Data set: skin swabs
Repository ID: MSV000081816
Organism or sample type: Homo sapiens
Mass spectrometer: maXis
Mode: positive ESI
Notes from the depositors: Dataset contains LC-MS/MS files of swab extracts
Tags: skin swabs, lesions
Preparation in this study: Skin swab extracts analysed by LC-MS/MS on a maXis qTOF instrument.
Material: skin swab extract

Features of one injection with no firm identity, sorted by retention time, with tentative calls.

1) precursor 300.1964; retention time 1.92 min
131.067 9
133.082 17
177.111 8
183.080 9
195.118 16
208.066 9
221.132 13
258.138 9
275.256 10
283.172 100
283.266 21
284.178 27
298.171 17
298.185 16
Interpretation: Tentatively Miltirone, CC(C)C1=Cc2ccc3c(c2C(=O)C1=O)CCCC3(C)C (C19H22O2, [M+NH4]+). This scan alone may not settle the call.
Peak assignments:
283.172 C19H23O2+ (loss of NH3)
221.132 C17H17+ (loss of C2H9NO2)
195.118 C15H15+ (loss of C4H11NO2)
183.080 C13H11O+ (loss of C6H15NO)
Possible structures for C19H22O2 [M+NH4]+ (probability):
Miltirone, CC(C)C1=Cc2ccc3c(c2C(=O)C1=O)CCCC3(C)C: 51%
not listed: 49%

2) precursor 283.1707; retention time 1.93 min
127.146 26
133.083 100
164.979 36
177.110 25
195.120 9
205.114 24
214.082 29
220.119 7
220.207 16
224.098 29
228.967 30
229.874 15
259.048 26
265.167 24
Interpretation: Neutral losses: C3H9N to 224.098. By mass alone: 127.146 C9H19+.

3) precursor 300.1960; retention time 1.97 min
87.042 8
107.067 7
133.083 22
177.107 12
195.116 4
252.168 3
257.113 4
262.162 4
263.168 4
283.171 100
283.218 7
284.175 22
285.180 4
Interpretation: Tentatively Miltirone, CC(C)C1=Cc2ccc3c(c2C(=O)C1=O)CCCC3(C)C or a related isomer (C19H22O2, [M+NH4]+).
Peak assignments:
283.171 C19H23O2+ (loss of NH3)
87.042 C4H7O2+
Possible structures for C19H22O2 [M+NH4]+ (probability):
Miltirone, CC(C)C1=Cc2ccc3c(c2C(=O)C1=O)CCCC3(C)C: 43%
not listed: 57%

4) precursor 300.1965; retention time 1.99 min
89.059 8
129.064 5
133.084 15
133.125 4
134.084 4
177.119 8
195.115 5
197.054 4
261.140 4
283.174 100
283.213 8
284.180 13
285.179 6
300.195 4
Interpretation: Ion formula probably C19H26NO2+.

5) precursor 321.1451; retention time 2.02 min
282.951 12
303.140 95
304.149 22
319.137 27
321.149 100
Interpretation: Ion formula probably C19H22NaO3+. This ion alone may not settle the call. Some main peaks are unassigned, so the spectrum may be mixed.

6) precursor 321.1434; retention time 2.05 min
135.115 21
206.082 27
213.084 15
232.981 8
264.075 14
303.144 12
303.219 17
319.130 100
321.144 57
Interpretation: Ion formula probably C19H22NaO3+. This ion alone may not settle the call.

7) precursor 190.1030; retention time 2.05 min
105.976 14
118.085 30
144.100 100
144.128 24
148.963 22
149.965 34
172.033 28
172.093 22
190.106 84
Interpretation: Neutral losses: H2O to 172.093. By mass alone: 118.085 C5H12NO2+.

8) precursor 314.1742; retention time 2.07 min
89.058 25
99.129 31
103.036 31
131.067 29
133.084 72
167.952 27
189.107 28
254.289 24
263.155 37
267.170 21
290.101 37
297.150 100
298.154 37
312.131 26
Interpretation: Ion formula C19H24NO3+; adduct and structure open. This scan alone may not settle the call. Some main peaks are unassigned, so the spectrum may be mixed.

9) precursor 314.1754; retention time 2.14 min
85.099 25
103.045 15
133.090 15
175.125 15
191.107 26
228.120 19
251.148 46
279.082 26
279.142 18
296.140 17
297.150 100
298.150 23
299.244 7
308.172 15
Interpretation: Ion formula probably C19H24NO3+.

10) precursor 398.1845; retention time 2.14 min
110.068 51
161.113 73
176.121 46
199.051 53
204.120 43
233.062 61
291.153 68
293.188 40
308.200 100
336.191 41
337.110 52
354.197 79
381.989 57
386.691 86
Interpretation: Neutral losses: CO2 to 354.197.

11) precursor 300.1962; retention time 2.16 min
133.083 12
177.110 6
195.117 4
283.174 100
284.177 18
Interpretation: Ion formula probably C19H26NO2+.

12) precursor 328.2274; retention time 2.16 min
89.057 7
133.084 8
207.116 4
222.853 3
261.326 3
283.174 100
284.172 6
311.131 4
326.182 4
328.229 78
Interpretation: Ion formula probably C21H30NO2+. The call may need more than this one scan. Some main peaks are unassigned, so the spectrum may be mixed.

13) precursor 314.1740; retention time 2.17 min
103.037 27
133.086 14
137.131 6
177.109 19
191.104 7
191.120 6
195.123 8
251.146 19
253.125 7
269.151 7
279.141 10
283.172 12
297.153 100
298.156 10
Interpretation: Ion formula probably C19H24NO3+. Some main peaks are unassigned, so the spectrum may be mixed.

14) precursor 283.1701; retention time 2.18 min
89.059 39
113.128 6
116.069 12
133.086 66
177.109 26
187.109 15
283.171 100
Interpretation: By mass alone: 116.069 C5H10NO2+, 89.059 C4H9O2+. Commonly read as 89.059 (polyethylene glycol unit), though other structures fit.

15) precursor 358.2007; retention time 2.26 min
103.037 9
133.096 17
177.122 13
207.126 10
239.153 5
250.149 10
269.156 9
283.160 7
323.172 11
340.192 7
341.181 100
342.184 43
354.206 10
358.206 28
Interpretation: Ion formula probably C21H28NO4+. This scan alone may not settle the call. Some main peaks are unassigned, so the spectrum may be mixed.

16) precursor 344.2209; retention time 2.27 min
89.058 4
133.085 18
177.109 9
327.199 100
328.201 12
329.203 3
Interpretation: Ion formula probably C18H34NO3S+. This ion alone may not settle the call.
Peak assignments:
327.199 C18H31O3S+ (loss of NH3)

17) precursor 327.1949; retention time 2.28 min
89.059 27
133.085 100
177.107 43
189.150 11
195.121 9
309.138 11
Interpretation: Tentatively Dodecylbenzenesulfonic acid, CCCCCCCCCCCCc1ccc(S(=O)(=O)O)cc1 or a related isomer (C18H30O3S, [M+H]+). This scan alone may not settle the call.
Peak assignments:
195.121 C12H19S+ (loss of C6H12O3)
189.150 C10H21O3+ (loss of C8H10S)
Possible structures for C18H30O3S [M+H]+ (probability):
Dodecylbenzenesulfonic acid, CCCCCCCCCCCCc1ccc(S(=O)(=O)O)cc1: 27%
not listed: 73%

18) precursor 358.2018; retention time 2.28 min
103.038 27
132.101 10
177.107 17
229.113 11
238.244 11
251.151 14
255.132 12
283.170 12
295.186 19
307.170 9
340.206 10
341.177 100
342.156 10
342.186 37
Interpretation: Ion formula probably C21H28NO4+. This scan alone may not settle the call.
Peak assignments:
341.177 C21H25O4+ (loss of NH3)
283.170 C19H23O2+ (loss of C2H5NO2)
132.101 C6H14NO2+
103.038 C4H7O3+

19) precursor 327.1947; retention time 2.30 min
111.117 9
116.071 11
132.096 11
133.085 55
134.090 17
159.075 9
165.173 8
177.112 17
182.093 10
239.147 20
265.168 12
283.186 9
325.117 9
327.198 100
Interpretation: Ion formula probably C18H31O3S+. This scan alone may not settle the call.

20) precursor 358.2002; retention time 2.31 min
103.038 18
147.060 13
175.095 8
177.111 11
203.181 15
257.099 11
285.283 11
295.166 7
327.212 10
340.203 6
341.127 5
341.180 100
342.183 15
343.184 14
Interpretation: Ion formula probably C21H28NO4+. This scan alone may not settle the call. Some main peaks are unassigned, so the spectrum may be mixed.

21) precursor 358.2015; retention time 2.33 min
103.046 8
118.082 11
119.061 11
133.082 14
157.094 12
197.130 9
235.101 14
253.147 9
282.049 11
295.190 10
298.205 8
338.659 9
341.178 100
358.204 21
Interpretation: Ion formula probably C21H28NO4+. This scan alone may not settle the call.
Peak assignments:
358.204 precursor
341.178 C21H25O4+ (loss of NH3)

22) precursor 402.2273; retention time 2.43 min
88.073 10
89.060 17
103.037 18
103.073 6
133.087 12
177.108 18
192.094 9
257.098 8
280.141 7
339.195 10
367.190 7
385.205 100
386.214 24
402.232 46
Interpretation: By mass alone: 103.037 C4H7O3+, 89.060 C4H9O2+. Commonly read as 89.060 (polyethylene glycol unit), though other structures fit.

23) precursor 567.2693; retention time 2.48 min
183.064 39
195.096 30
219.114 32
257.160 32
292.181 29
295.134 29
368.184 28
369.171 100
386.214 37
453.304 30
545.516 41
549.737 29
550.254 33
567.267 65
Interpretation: Unassigned.

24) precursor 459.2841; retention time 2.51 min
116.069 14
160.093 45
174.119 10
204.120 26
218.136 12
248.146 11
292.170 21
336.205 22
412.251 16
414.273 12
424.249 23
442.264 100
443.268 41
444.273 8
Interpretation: Neutral losses: H2O + NH3 to 424.249. By mass alone: 116.069 C5H10NO2+.

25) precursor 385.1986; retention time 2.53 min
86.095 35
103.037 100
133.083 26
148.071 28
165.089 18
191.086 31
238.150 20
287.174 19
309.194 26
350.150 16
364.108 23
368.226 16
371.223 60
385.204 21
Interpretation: By mass alone: 103.037 C4H7O3+, 86.095 C5H12N+. Commonly read as 86.095 (leucine or isoleucine immonium), though other structures fit.

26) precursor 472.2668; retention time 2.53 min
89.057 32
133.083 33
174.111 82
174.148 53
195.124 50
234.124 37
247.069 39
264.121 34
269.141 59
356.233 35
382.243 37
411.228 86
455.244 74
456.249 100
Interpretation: Neutral losses: NH3 to 455.244.

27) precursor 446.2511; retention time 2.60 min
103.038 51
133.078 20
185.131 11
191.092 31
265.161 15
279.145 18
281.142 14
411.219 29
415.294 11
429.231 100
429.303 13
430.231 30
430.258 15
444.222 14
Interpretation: By mass alone: 103.038 C4H7O3+. Candidate ion formulas, none certain: C25H36NO6+ (64% of fragment height).

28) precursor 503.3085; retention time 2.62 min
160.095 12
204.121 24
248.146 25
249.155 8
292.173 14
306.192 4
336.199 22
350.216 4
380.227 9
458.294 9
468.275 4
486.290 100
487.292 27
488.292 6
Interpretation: Ion formula probably C22H47O12+. This scan alone may not settle the call. Some main peaks are unassigned, so the spectrum may be mixed.

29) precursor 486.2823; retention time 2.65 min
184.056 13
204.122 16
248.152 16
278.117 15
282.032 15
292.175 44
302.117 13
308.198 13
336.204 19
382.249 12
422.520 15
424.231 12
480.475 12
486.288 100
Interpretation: No annotation.
